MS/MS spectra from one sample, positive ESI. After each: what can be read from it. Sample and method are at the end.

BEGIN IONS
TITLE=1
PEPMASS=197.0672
83.0477 17
93.0680 16
109.0644 14
135.0469 12
136.0802 14
140.0445 215 C5H6N3O2+ (C2H3NO lost)
155.0051 10
156.9756 15
159.9705 17
168.0310 17
174.9753 23
179.0825 13
182.0417 12
185.9708 20
197.0674 999 precursor
END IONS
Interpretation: [M+H]+ of C7H8N4O3; best candidate, uncertain: 1,7-dimethyluric acid, Cn1c(=O)[nH]c2[nH]c(=O)n(C)c2c1=O. Class: Imidazopyrimidines. Estimated probability 0.56. Elutes at 2.1 min.
Ranked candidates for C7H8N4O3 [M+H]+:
  0.56 1,7-dimethyluric acid, Cn1c(=O)[nH]c2[nH]c(=O)n(C)c2c1=O
  0.14 1,9-dimethyluric acid, Cn1c(=O)[nH]c2c([nH]c(=O)n2C)c1=O
  0.30 not listed

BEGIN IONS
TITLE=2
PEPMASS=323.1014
79.0551 44 C6H7+
145.0161 82
171.1485 57
189.0422 54
207.0523 160 C10H9NO4+•
217.0878 45
233.0684 93
251.0802 114 C15H11N2O2+ (C3H4O2 lost)
277.0953 999 C17H13N2O2+ (CH2O2 lost)
278.0975 73
295.1117 200
321.1422 64
323.1027 54 precursor
END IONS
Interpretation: Best ion formula, uncertain: C18H15N2O4+. A better scan would help confirm this. Estimated probability 0.78. Elutes at 2.2 min.

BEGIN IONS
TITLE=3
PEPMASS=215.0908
81.0680 45
82.9791 55
93.0706 98 C7H9+
95.0846 45 C7H11+
107.0486 56 C7H7O+
123.0810 111 C8H11O+ (C2H4O4 lost)
133.0655 135 C9H9O+ (CH6O4 lost)
151.0626 84
155.0708 999 C8H11O3+ (C2H4O2 lost)
156.0714 74
156.0968 67
167.0739 42
169.0852 108 C9H13O3+ (CH2O2 lost)
170.0435 51
174.1082 48
179.0662 146
197.0816 470 C10H13O4+ (H2O lost)
215.0905 289 precursor
END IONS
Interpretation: Likely formula C10H14O5 ([M+H]+, ion C10H15O5+). Estimated probability 0.89. Elutes at 2.2 min.

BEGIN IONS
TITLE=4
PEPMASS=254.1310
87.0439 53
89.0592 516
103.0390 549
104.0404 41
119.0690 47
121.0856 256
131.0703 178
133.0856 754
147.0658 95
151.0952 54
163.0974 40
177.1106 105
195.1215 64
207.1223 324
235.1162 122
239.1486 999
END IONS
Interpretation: Not annotated. Elutes at 2.2 min.

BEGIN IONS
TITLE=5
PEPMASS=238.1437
83.0490 71 C5H7O+
89.0593 999
90.0598 76
133.0849 843
135.0399 79
138.0940 179
149.0645 119
151.0936 111
177.1177 79
191.0831 92
195.1237 111 C11H17NO2+•
203.0780 116
219.0639 84
220.1060 103
221.0819 90
227.1210 79
228.0560 84
238.1438 488 precursor
END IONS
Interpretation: Likely formula C13H19NO3 ([M+H]+, ion C13H20NO3+). Estimated probability 0.79. Elutes at 2.2 min.

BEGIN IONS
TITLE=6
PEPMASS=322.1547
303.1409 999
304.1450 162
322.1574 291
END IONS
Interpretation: Best ion formula, uncertain: C19H20N3O2+. A better scan would help confirm this. Elutes at 2.3 min.

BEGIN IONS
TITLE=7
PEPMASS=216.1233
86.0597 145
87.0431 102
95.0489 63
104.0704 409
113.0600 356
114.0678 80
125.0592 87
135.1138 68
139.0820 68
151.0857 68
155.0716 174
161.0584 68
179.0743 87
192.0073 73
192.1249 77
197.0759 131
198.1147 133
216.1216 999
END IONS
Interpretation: Ion formula C10H18NO4+; adduct and structure open. Elutes at 2.3 min.

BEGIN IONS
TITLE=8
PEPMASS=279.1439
87.0444 260 C4H7O2+
89.0640 125
103.0396 999 C4H7O3+
120.0523 99
121.0492 86 C4H9O4+
133.0862 99
147.0643 303 C6H11O4+
161.0736 158
163.0987 142
188.0647 105
191.0896 162
192.1060 165
199.0971 86 C10H15O4+ (C2H8O3 lost)
217.0385 102
226.9489 96
251.0764 105
274.9323 109
279.1476 392
END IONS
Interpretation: Likely formula C12H22O7 ([M+H]+, ion C12H23O7+). Estimated probability 0.82. Elutes at 2.3 min.

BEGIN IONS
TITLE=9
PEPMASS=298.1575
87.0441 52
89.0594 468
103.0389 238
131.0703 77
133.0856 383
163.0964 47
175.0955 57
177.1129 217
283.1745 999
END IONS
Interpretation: By mass alone: 89.0594 C4H9O2+, 87.0441 C4H7O2+. Often a marker: 89.0594 (polyethylene glycol unit); isomers are possible. Elutes at 2.4 min.

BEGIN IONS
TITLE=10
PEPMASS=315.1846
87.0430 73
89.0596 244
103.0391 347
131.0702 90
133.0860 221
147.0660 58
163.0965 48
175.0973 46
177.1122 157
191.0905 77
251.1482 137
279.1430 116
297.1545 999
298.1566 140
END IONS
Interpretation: Probably not a sample metabolite as such: magnesium adduct ion, MgC15H31O3S+. Estimated probability 0.50. Elutes at 2.4 min.

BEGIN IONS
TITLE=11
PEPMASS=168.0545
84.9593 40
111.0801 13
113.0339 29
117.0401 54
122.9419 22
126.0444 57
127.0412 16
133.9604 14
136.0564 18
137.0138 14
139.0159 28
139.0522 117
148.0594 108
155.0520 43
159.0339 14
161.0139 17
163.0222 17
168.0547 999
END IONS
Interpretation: Neutral losses: C2H2O to 126.0444. Elutes at 2.4 min.

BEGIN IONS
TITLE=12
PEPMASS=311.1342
87.0421 217
89.0592 181 C4H9O2+
103.0385 999 C4H7O3+
103.0754 178 C5H11O2+
126.0893 80
133.0852 192
145.0824 80
147.0636 233
161.0818 94
163.1033 140
191.0283 91
191.0912 107 C8H15O5+
210.1156 87
235.1198 178
251.1560 206
265.1274 320 C11H21O7+ (CH2O2 lost)
279.1427 82
297.1536 393
END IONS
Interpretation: Likely formula C12H22O9 ([M+H]+, ion C12H23O9+). Estimated probability 0.75. Elutes at 2.4 min.

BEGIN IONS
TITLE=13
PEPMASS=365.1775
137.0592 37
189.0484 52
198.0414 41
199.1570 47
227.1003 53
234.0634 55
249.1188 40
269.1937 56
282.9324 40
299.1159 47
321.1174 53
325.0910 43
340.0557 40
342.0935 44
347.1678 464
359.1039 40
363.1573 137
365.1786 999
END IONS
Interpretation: Best ion formula, uncertain: C21H22FN4O+. A better scan would help confirm this. Elutes at 2.4 min.

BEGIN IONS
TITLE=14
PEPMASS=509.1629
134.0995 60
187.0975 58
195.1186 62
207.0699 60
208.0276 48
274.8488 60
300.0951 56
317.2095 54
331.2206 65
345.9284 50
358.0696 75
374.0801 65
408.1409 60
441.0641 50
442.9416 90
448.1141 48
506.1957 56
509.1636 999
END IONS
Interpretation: Best ion formula, uncertain: C22H30NaO12+. A better scan would help confirm this. Elutes at 2.4 min.

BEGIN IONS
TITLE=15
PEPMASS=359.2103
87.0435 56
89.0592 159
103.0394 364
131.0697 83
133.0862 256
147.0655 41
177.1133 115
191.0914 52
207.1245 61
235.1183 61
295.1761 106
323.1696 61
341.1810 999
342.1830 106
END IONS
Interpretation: Probably not a sample metabolite as such: magnesium adduct ion, MgC17H35O4S+. Estimated probability 0.81. Elutes at 2.6 min.

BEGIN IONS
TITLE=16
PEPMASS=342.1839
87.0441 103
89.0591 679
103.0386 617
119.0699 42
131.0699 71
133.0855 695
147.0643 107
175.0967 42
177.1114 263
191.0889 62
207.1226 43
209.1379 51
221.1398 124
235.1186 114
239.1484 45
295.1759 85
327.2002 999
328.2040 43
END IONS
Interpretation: Probably not a sample metabolite as such: magnesium adduct ion, MgC18H28N3S+. Estimated probability 0.64. Elutes at 2.6 min.

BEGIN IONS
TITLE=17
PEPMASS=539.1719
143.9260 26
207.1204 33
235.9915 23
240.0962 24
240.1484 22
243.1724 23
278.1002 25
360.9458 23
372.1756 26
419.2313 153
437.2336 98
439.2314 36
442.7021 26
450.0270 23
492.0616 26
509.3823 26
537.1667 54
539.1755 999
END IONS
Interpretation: No annotation. Elutes at 2.6 min.

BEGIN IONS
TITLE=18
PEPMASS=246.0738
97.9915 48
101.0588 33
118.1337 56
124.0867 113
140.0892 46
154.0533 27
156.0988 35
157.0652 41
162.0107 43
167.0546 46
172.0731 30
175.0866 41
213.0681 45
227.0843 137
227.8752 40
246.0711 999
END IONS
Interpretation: Neutral losses: C2H2O3 to 172.0731. Elutes at 2.6 min.

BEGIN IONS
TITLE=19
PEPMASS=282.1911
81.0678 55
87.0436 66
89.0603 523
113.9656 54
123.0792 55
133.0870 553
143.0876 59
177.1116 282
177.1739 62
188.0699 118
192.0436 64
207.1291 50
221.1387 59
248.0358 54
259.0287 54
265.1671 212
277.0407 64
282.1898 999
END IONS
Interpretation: Best ion formula, uncertain: C12H28NO6+. Elutes at 2.6 min.

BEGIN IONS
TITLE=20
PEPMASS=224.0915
81.0679 77
119.0780 82
122.0571 136
136.0743 72
147.0646 64 C6H11O4+ (C5H3N lost)
149.1286 72
158.9694 77
162.0892 70
163.0216 88
164.0697 999 C9H10NO2+ (C2H4O2 lost)
165.0681 88
167.0715 54
172.0528 67
182.0774 88
200.0412 51
201.9994 59
206.0768 170
206.1961 51
END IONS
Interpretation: Likely formula C11H13NO4 ([M+H]+, ion C11H14NO4+). A better scan would help confirm this. Estimated probability 0.78. Elutes at 2.6 min.

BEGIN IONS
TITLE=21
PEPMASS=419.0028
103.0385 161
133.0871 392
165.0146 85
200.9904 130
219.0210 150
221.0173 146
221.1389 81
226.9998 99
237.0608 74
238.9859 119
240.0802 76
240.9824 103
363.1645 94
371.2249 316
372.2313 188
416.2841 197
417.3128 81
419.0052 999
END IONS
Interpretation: Best ion formula, uncertain: C12H19Cl3NaO8+. A better scan would help confirm this. Elutes at 2.7 min.

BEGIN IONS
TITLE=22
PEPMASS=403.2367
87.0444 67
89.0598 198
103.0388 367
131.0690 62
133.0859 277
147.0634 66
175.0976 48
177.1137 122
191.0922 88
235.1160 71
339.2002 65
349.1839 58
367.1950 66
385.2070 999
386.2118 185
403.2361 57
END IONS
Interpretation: Probably not a sample metabolite as such: magnesium adduct ion, MgC14H36N4O6Na+. Estimated probability 0.73. Elutes at 2.7 min.

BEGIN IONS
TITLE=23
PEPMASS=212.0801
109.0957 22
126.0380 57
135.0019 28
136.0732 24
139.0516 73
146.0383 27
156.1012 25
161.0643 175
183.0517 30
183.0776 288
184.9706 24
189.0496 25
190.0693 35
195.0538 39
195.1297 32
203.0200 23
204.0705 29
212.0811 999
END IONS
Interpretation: Neutral losses: NH3 to 195.0538. Elutes at 2.7 min.

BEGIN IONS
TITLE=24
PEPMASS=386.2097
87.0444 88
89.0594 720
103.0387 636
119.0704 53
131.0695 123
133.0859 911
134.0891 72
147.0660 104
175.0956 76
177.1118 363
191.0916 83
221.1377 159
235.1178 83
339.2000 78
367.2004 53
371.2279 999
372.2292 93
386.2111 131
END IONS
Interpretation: Probably not a sample metabolite as such: magnesium adduct ion, MgC13H34N2O9+. Estimated probability 0.74. Elutes at 2.7 min.

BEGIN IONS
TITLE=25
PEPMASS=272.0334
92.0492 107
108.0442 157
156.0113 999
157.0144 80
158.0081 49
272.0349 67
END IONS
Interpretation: Tentative formulas, best first: C9H10N3O5S+ (score 0.85, explains 100%). Top candidate: [M+H]+ of C9H9N3O5S. Assuming C9H10N3O5S+: fragment formulas: 158.0081 C5H4NO5+, 156.0113 C6H6NO2S+, 108.0442 C6H6NO+, 92.0492 C6H6N+. Elutes at 2.7 min.

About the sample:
Organism or sample type: Homo sapiens
Acquired on: maXis
Study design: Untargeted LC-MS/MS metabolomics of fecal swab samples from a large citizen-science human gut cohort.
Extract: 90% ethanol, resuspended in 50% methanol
Clinical group: healthy
Material: feces
Data set: AmericanGut3K dataset
MassIVE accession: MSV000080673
